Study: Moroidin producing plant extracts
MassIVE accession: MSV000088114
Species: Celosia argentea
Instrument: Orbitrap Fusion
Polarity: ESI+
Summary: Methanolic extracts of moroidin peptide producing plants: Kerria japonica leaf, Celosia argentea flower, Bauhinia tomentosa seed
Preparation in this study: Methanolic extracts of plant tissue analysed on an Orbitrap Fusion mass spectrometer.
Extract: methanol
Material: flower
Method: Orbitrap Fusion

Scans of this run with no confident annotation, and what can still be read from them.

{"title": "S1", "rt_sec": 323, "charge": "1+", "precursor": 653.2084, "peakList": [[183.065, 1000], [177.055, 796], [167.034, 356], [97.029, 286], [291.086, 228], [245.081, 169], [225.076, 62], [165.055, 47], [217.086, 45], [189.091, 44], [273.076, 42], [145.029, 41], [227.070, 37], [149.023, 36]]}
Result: Tentatively COc1cc(C=CC(=O)OCC2(O)COC(OC3C(Oc4cc(O)c(C(C)=O)c(OC)c4)OC(CO)C(O)C3O)C2O)ccc1O or a related isomer (C30H36O16, [M+H]+). Class: Organooxygen compounds. Confidence 0.51.
Peak assignments: 97.029 C5H5O2+ | 145.029 C9H5O2+ | 165.055 C9H9O3+ | 167.034 C8H7O4+ | 177.055 C10H9O3+ | 183.065 C9H11O4+ | 189.091 C12H13O2+ | 217.086 C13H13O3+ | 225.076 C11H13O5+ | 245.081 C14H13O4+ | 273.076 C15H13O5+ | 291.086 C15H15O6+
Candidates for C30H36O16 [M+H]+, with the chance of each: 22% COc1cc(C=CC(=O)OCC2(O)COC(OC3C(Oc4cc(O)c(C(C)=O)c(OC)c4)OC(CO)C(O)C3O)C2O)ccc1O | 9% COc1cc(C=CC(=O)OCC2(O)COC(OCC3OC(Oc4cc(O)c(C(C)=O)c(OC)c4)C(O)C(O)C3O)C2O)ccc1O (in silico) | 69% none of these

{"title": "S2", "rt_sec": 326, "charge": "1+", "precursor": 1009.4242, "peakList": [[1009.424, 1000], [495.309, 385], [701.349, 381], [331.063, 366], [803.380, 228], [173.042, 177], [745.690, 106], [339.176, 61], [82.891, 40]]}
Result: The ion is C47H70NaO22+. This ion alone may not settle the call.

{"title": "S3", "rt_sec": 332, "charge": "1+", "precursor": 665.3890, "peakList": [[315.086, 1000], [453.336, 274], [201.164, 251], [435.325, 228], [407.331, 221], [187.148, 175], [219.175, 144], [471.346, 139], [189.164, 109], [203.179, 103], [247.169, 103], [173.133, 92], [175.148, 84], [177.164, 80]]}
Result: Tentatively CC1(C)CCC2(C(=O)O)CCC3(C)C(=CCC4C5(C)CC(O)C(OC6OC(C(=O)O)C(O)C(O)C6O)C(C)(CO)C5CCC43C)C2C1 or a related isomer (C36H56O11, [M+H]+). Confidence 0.52.
Peak assignments: 173.133 C13H17+ | 175.148 C13H19+ | 177.164 C13H21+ | 187.148 C14H19+ | 189.164 C14H21+ | 201.164 C15H21+ | 203.179 C15H23+ | 219.175 C15H23O+ | 247.169 C16H23O2+ | 315.086 C17H15O6+ | 407.331 C29H43O+ | 435.325 C30H43O2+ | 453.336 C30H45O3+ | 471.346 C30H47O4+

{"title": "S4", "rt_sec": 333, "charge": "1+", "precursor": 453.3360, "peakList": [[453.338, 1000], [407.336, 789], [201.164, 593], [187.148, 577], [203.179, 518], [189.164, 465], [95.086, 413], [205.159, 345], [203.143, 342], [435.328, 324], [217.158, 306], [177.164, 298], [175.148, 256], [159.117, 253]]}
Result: The ion is C30H45O3+. Class: Prenol lipids. Confidence 1.00.
Peak assignments: 95.086 C7H11+ | 159.117 C12H15+ | 175.148 C13H19+ | 177.164 C13H21+ | 187.148 C14H19+ | 189.164 C14H21+ | 201.164 C15H21+ | 203.143 C14H19O+ | 203.179 C15H23+ | 205.159 C14H21O+ | 217.158 C15H21O+ | 453.338 C30H45O3+ precursor

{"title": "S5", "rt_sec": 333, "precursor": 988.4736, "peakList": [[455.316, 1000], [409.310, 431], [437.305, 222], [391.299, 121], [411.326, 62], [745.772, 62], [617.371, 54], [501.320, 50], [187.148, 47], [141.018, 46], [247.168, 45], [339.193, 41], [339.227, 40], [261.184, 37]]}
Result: Tentative composition C47H74NO21+. Confidence 0.86.
Peak assignments: 141.018 C6H5O4+ | 187.148 C14H19+ | 391.299 C28H39O+ | 409.310 C28H41O2+ | 411.326 C28H43O2+ | 437.305 C29H41O3+ | 455.316 C29H43O4+

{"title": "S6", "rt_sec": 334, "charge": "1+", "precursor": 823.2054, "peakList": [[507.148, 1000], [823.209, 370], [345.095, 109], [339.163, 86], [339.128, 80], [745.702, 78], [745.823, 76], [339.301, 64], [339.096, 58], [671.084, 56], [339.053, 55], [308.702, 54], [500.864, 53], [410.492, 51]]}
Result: Ion C38H40NaO19+, likely [M+Na]+ of C38H40O19; structure open. Class: Flavonoids. Confidence 0.73.
Peak assignments: 339.128 C13H23O10+ | 345.095 C16H18NaO7+ | 507.148 C22H28NaO12+ | 671.084 C28H24NaO18+ | 823.209 C38H40NaO19+ precursor

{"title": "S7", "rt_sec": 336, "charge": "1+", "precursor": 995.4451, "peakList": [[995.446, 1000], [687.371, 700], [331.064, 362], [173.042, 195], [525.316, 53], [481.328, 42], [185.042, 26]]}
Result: Ion C47H72NaO21+, likely [M+Na]+ of C47H72O21; structure open. Confidence 0.74.
Peak assignments: 173.042 C5H10NaO5+ | 331.064 C11H16NaO10+ | 481.328 C29H46NaO4+ | 687.371 C36H56NaO11+ | 995.446 C47H72NaO21+ precursor

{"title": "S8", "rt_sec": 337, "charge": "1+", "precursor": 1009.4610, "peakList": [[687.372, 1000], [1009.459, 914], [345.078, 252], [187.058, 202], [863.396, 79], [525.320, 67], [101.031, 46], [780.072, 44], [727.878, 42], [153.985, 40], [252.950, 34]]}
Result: Tentative composition C48H74NaO21+. Confidence 0.89.
Peak assignments: 187.058 C6H12NaO5+ | 345.078 C12H18NaO10+ | 687.372 C36H56NaO11+ | 1009.459 C48H74NaO21+ precursor

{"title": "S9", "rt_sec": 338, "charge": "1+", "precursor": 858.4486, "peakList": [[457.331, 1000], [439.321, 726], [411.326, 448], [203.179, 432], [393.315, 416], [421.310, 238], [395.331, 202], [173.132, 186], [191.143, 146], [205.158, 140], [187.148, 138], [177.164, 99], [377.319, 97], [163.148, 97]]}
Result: Tentatively CC1(C)CCC2(C(=O)OC3OC(CO)C(O)C(O)C3O)CCC3(C)C(=CCC4C5(C)CC(O)C(OC6OC(C(=O)O)C(O)C(O)C6O)C(C)(C(=O)O)C5CCC43C)C2C1 or a related isomer (C42H64O17, [M+NH4]+). Confidence 0.52.
Peak assignments: 163.148 C12H19+ | 173.132 C13H17+ | 177.164 C13H21+ | 187.148 C14H19+ | 191.143 C13H19O+ | 203.179 C15H23+ | 205.158 C14H21O+ | 377.319 C28H41+ | 393.315 C28H41O+ | 395.331 C28H43O+ | 411.326 C28H43O2+ | 421.310 C29H41O2+ | 439.321 C29H43O3+ | 457.331 C29H45O4+

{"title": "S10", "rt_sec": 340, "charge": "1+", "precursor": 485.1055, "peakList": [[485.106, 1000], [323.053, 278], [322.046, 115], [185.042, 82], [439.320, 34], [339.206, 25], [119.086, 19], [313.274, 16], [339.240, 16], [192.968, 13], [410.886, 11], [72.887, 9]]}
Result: Ion C22H22NaO11+, likely [M+Na]+ of C22H22O11; structure open. Confidence 0.73.
Peak assignments: 119.086 C9H11+ | 185.042 C6H10NaO5+ | 322.046 C16H11NaO6+• | 323.053 C16H12NaO6+ | 485.106 C22H22NaO11+ precursor
Candidates for C22H22O11 [M+Na]+, with the chance of each: 15% Tectoridin, COc1c(OC2OC(CO)C(O)C(O)C2O)cc2occ(-c3ccc(O)cc3)c(=O)c2c1O | 10% Homoplantaginin, COc1c(OC2OC(CO)C(O)C(O)C2O)cc2oc(-c3ccc(O)cc3)cc(=O)c2c1O | 5% COc1cc(O)c2c(=O)c(-c3ccc(O)cc3OC3OC(CO)C(O)C(O)C3O)coc2c1 | 70% none of these

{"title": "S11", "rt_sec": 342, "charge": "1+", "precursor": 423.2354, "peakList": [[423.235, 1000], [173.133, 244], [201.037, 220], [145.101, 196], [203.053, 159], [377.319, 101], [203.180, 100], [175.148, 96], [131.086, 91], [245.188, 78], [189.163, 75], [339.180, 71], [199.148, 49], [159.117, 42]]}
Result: Tentative composition C21H36NaO7+. Class: Prenol lipids. Confidence 0.82.
Peak assignments: 131.086 C10H11+ | 145.101 C11H13+ | 159.117 C12H15+ | 173.133 C13H17+ | 175.148 C13H19+ | 189.163 C14H21+ | 199.148 C15H19+ | 201.037 C6H10NaO6+ | 203.053 C6H12NaO6+ | 203.180 C15H23+ | 245.188 C15H26NaO+ | 339.180 C18H27O6+ (loss of C3H9NaO) | 423.235 C21H36NaO7+ precursor

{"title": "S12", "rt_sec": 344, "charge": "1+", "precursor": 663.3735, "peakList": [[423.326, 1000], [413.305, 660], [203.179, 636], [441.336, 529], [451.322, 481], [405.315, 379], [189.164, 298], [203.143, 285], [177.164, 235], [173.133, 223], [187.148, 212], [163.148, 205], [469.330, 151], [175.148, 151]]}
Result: Ion C36H55O11+, likely [M+H]+ of C36H54O11; structure open. Confidence 0.81.
Peak assignments: 163.148 C12H19+ | 173.133 C13H17+ | 175.148 C13H19+ | 177.164 C13H21+ | 187.148 C14H19+ | 189.164 C14H21+ | 203.143 C14H19O+ | 203.179 C15H23+ | 405.315 C29H41O+ | 413.305 C27H41O3+ | 423.326 C29H43O2+ | 441.336 C29H45O3+ | 451.322 C30H43O3+ | 469.330 C30H45O4+

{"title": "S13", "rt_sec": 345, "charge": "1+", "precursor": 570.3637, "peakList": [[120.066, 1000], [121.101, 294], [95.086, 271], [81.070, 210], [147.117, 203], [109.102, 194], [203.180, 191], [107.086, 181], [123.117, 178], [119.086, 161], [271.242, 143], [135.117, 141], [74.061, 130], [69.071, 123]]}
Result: Candidate ion formulas, none certain: C30H52NO9+ 0.77. Assuming C30H52NO9+: peaks explained: 271.242 C20H31+, 203.180 C15H23+, 147.117 C11H15+, 135.117 C10H15+, 123.117 C9H15+, 121.101 C9H13+, 120.066 C4H10NO3+, 119.086 C9H11+, 109.102 C8H13+, 107.086 C8H11+, 95.086 C7H11+, 81.070 C6H9+, 74.061 C3H8NO+, 69.071 C5H9+.

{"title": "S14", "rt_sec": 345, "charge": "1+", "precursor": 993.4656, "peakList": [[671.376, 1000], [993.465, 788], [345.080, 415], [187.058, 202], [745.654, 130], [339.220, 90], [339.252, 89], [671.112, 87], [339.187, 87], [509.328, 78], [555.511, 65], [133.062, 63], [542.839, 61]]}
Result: Tentative composition C48H74NaO20+. Confidence 0.87.
Peak assignments: 133.062 C7H10NaO+ | 187.058 C6H12NaO5+ | 339.252 C20H35O4+ | 345.080 C12H18NaO10+ | 509.328 C32H45O5+ | 555.511 C36H68NaO2+ | 671.376 C36H56NaO10+ | 993.465 C48H74NaO20+ precursor
Candidates for C48H74O20 [M+Na]+, with the chance of each: 34% Amaranthussaponin II, CC1OC(OC2C(O)C(OC3C(O)CC4(C)C(CCC5(C)C4CC=C4C6CC(C)(C)CCC6(C(=O)OC6OC(CO)C(O)C(O)C6O)CCC45C)C3(C)C=O)OC(C(=O)O)C2O)C(O)C(O)C1O | 66% none of these

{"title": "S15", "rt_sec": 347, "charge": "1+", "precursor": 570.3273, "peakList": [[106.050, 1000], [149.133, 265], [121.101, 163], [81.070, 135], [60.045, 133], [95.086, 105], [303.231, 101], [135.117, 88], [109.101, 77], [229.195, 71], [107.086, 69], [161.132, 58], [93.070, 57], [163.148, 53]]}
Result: Ion C29H48NO10+, likely [M+H]+ of C29H47NO10; structure open. Confidence 0.86.
Peak assignments: 60.045 C2H6NO+ | 81.070 C6H9+ | 93.070 C7H9+ | 95.086 C7H11+ | 106.050 C3H8NO3+ | 107.086 C8H11+ | 109.101 C8H13+ | 121.101 C9H13+ | 135.117 C10H15+ | 149.133 C11H17+ | 161.132 C12H17+ | 163.148 C12H19+ | 229.195 C17H25+

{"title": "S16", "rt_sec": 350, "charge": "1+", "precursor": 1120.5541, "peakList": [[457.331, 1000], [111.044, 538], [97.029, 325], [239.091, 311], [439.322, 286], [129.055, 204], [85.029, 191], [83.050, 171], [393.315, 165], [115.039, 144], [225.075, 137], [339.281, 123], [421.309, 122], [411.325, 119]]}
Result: Tentatively Celosin I, CC1OC(OC(=O)C23CCC(C)(C)CC2C2=CCC4C5(C)CC(O)C(OC6OC(C(=O)O)C(O)C(O)C6O)C(C)(C(=O)O)C5CCC4(C)C2(C)CC3)C(OC2OC(C)C(OC3OCC(O)C(O)C3O)C(O)C2O)C(O)C1O or a related isomer (C53H82O24, [M+NH4]+). Class: Prenol lipids. Confidence 0.52.
Peak assignments: 83.050 C5H7O+ | 85.029 C4H5O2+ | 97.029 C5H5O2+ | 111.044 C6H7O2+ | 115.039 C5H7O3+ | 129.055 C6H9O3+ | 225.075 C11H13O5+ | 239.091 C12H15O5+ | 393.315 C28H41O+ | 411.325 C28H43O2+ | 421.309 C29H41O2+ | 439.322 C29H43O3+ | 457.331 C29H45O4+
Candidates for C53H82O24 [M+NH4]+, with the chance of each: 18% Celosin I, CC1OC(OC(=O)C23CCC(C)(C)CC2C2=CCC4C5(C)CC(O)C(OC6OC(C(=O)O)C(O)C(O)C6O)C(C)(C(=O)O)C5CCC4(C)C2(C)CC3)C(OC2OC(C)C(OC3OCC(O)C(O)C3O)C(O)C2O)C(O)C1O | 5% CC1OC(OC(=O)C23CCC(C)(C)CC2C2=CCC4C5(C(=O)O)CCC(O)C(C)(C(=O)O)C5CCC4(C)C2(C)CC3)C(OC2OC(C)C(OC3OC(CO)C(OC4OCC(O)C(O)C4O)C(O)C3O)C(O)C2O)C(O)C1O | 77% none of these

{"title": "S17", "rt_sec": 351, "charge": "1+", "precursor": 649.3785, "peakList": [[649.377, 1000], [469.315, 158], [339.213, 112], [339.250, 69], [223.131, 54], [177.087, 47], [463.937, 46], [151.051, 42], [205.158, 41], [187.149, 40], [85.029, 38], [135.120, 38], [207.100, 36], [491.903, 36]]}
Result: Candidate ion formulas, none certain: C31H54N4NaO9+ 0.09. Neutral losses: C6H12O6 to 469.315. Low-mass fragments fit 85.029 C4H5O2+.

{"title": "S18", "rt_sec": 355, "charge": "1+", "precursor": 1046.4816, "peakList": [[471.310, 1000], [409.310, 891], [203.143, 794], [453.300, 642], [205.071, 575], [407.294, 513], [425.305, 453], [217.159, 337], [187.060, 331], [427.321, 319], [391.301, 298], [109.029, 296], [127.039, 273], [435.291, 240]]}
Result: Low-mass fragments fit 127.039 C6H7O3+, 109.029 C6H5O2+.

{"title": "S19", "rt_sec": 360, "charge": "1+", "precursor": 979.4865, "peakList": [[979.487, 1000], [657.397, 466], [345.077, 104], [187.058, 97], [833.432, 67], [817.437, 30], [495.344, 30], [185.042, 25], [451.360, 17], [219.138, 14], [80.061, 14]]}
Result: Tentatively CC1OC(OC2C(O)C(OC3CCC4(C)C(CCC5(C)C4CC=C4C6CC(C)(C)CCC6(C(=O)OC6OC(CO)C(O)C(O)C6O)C(O)CC45C)C3(C)C)OC(C(=O)O)C2O)C(O)C(O)C1O or a related isomer (C48H76O19, [M+Na]+). Class: Prenol lipids. Confidence 0.52.
Peak assignments: 185.042 C6H10NaO5+ | 187.058 C6H12NaO5+ | 495.344 C30H48NaO4+ | 657.397 C36H58NaO9+ | 979.487 C48H76NaO19+ precursor
Candidates for C48H76O19 [M+Na]+, with the chance of each: 19% CC1OC(OC2C(O)C(OC3C(O)CC4(C)C(CCC5(C)C4CC=C4C6CC(C)(C)CCC6(C(=O)OC6OC(CO)C(O)C(O)C6O)CCC45C)C3(C)C)OC(C(=O)O)C2O)C(O)C(O)C1O | 10% CC1OC(OC2C(O)C(OC3CCC4(C)C(CCC5(C)C4CC=C4C6CC(C)(C)CCC6(C(=O)OC6OC(CO)C(O)C(O)C6O)C(O)CC45C)C3(C)C)OC(C(=O)O)C2O)C(O)C(O)C1O | 6% CC1OC(OC2C(O)C(OC3CCC4(C)C(CCC5(C)C4CC=C4C6CC(C)(C)CCC6(C(=O)OC6OC(CO)C(O)C(O)C6O)CCC45C)C3(C)CO)OC(C(=O)O)C2O)C(O)C(O)C1O | 4% CC1OC(OC2C(C(=O)O)OC(OC3CCC4(C)C(CCC5(C)C4CC=C4C6CC(C)(C)CCC6(C(=O)OC6OC(CO)C(O)C(O)C6O)C(O)CC45C)C3(C)C)C(O)C2O)C(O)C(O)C1O (in silico) | 61% none of these

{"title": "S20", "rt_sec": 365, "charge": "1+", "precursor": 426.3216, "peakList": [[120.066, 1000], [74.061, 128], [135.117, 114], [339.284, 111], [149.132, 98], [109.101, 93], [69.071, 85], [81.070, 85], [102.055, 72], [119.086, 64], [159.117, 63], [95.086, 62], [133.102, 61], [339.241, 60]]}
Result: Ion C24H44NO5+, likely [M+H]+ of C24H43NO5; structure open. Confidence 0.79.
Peak assignments: 69.071 C5H9+ | 74.061 C3H8NO+ | 81.070 C6H9+ | 95.086 C7H11+ | 102.055 C4H8NO2+ | 109.101 C8H13+ | 119.086 C9H11+ | 120.066 C4H10NO3+ | 133.102 C10H13+ | 135.117 C10H15+ | 149.132 C11H17+ | 159.117 C12H15+

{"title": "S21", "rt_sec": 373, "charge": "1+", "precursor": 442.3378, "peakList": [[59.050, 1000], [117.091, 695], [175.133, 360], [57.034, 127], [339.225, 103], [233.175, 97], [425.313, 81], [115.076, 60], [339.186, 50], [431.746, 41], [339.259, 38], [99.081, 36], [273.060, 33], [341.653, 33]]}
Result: Likely PPG (7), CC(O)COC(C)COC(C)COC(C)COC(C)COC(C)COC(C)CO (C21H44O8, [M+NH4]+). Class: Organooxygen compounds. Confidence 0.85.
Peak assignments: 57.034 C3H5O+ | 59.050 C3H7O+ | 115.076 C6H11O2+ | 117.091 C6H13O2+ | 175.133 C9H19O3+ | 233.175 C12H25O4+
Candidates for C21H44O8 [M+NH4]+, with the chance of each: 85% PPG (7), CC(O)COC(C)COC(C)COC(C)COC(C)COC(C)COC(C)CO | 3% CC(O)COCC(C)OCC(C)OCC(C)OCC(C)OCC(C)OCC(C)O | 12% none of these

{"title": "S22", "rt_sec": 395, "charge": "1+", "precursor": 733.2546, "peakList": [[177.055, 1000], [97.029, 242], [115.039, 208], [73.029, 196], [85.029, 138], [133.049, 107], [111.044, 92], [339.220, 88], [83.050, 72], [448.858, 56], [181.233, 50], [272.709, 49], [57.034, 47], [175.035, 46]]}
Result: Tentative composition C32H45O19+. Confidence 0.83.
Peak assignments: 57.034 C3H5O+ | 73.029 C3H5O2+ | 83.050 C5H7O+ | 85.029 C4H5O2+ | 97.029 C5H5O2+ | 111.044 C6H7O2+ | 115.039 C5H7O3+ | 133.049 C5H9O4+ | 177.055 C10H9O3+

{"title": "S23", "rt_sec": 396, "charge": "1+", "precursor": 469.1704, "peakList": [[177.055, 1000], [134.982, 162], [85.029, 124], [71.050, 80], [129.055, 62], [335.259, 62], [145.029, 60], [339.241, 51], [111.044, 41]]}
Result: Tentatively COc1cc(C=CC(=O)OC2OC(C)C(OC3OC(C)C(O)C(O)C3O)C(O)C2O)ccc1O or a related isomer (C22H30O12, [M+H-H2O]+). Confidence 0.50.
Peak assignments: 71.050 C4H7O+ | 85.029 C4H5O2+ | 111.044 C6H7O2+ | 129.055 C6H9O3+ | 145.029 C9H5O2+ | 177.055 C10H9O3+

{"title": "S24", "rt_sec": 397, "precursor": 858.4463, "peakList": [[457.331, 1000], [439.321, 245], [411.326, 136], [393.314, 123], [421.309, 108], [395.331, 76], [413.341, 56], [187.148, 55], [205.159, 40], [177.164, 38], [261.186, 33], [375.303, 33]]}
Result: Tentatively CC1(C)CCC2(C(=O)OC3OC(CO)C(O)C(O)C3O)CCC3(C)C(=CCC4C5(C)CC(O)C(OC6OC(C(=O)O)C(O)C(O)C6O)C(C)(C(=O)O)C5CCC43C)C2C1 or a related isomer (C42H64O17, [M+NH4]+). Confidence 0.52.
Peak assignments: 187.148 C14H19+ | 205.159 C14H21O+ | 393.314 C28H41O+ | 395.331 C28H43O+ | 411.326 C28H43O2+ | 413.341 C28H45O2+ | 421.309 C29H41O2+ | 439.321 C29H43O3+ | 457.331 C29H45O4+

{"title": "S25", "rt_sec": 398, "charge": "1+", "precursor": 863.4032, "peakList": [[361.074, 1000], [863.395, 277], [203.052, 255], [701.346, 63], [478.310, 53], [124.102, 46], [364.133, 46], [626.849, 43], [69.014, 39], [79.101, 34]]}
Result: Tentative composition C42H64NaO17+. Confidence 0.80.
Peak assignments: 203.052 C6H12NaO6+ | 361.074 C12H18NaO11+ | 863.395 C42H64NaO17+ precursor
Candidates for C42H64O17 [M+Na]+, with the chance of each: 12% CC1(C)CCC2(C(=O)OC3OC(CO)C(O)C(O)C3OC3OC(C(=O)O)C(O)C(O)C3O)C(O)CC3(C)C(=CCC4C5(C)CCC(O)C(C)(C(=O)O)C5CCC43C)C2C1 | 88% none of these

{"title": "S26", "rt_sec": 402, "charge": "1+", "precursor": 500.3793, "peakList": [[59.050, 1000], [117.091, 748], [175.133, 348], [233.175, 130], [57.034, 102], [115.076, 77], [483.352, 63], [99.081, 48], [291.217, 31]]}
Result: Likely PPG (8), CC(O)COC(C)COC(C)COC(C)COC(C)COC(C)COC(C)COC(C)CO (C24H50O9, [M+NH4]+). Class: Organooxygen compounds. Confidence 0.72.
Peak assignments: 57.034 C3H5O+ | 59.050 C3H7O+ | 99.081 C6H11O+ | 115.076 C6H11O2+ | 117.091 C6H13O2+ | 175.133 C9H19O3+ | 233.175 C12H25O4+ | 483.352 C24H51O9+ (loss of NH3)
Candidates for C24H50O9 [M+NH4]+, with the chance of each: 72% PPG (8), CC(O)COC(C)COC(C)COC(C)COC(C)COC(C)COC(C)COC(C)CO | 6% CC(O)COC(C)COC(C)COC(C)COCC(C)OCC(C)OCC(C)OCC(C)O | 22% none of these

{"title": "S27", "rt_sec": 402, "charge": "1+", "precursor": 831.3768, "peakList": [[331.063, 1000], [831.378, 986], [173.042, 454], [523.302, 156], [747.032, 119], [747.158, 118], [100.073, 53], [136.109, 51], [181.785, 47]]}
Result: Tentative composition C41H60NaO16+. Confidence 0.54.
Peak assignments: 173.042 C5H10NaO5+ | 331.063 C11H16NaO10+ | 523.302 C30H44NaO6+ | 831.378 C41H60NaO16+ precursor

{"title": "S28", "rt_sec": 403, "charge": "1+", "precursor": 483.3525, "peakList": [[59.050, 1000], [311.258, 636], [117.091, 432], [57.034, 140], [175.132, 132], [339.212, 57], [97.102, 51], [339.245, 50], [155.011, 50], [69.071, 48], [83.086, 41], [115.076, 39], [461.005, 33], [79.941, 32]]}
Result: [M+H]+ of C24H50O9; probably PPG (8), CC(O)COC(C)COC(C)COC(C)COC(C)COC(C)COC(C)COC(C)CO or a near isomer. Class: Organooxygen compounds. Confidence 0.77.
Peak assignments: 57.034 C3H5O+ | 59.050 C3H7O+ | 69.071 C5H9+ | 83.086 C6H11+ | 97.102 C7H13+ | 117.091 C6H13O2+ | 175.132 C9H19O3+
Candidates for C24H50O9 [M+H]+, with the chance of each: 41% PPG (8), CC(O)COC(C)COC(C)COC(C)COC(C)COC(C)COC(C)COC(C)CO | 13% CC(O)COC(C)COC(C)COC(C)COCC(C)OCC(C)OCC(C)OCC(C)O | 46% none of these

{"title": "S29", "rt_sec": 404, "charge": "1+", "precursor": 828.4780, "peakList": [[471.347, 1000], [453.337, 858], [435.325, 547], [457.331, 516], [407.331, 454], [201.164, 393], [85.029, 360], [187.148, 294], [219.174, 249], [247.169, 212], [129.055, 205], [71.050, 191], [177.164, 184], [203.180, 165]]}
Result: Low-mass fragments fit 129.055 C6H9O3+, 85.029 C4H5O2+.
